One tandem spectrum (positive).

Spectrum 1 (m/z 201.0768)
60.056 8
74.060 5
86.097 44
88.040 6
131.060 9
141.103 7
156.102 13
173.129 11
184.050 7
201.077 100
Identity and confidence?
Best ion formula, uncertain: C10H9N4O+. Possibly formed in the source. tR 2.2 min.

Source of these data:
Source given for the study: environmental samples
Mass spectrometer: Q Exactive
Study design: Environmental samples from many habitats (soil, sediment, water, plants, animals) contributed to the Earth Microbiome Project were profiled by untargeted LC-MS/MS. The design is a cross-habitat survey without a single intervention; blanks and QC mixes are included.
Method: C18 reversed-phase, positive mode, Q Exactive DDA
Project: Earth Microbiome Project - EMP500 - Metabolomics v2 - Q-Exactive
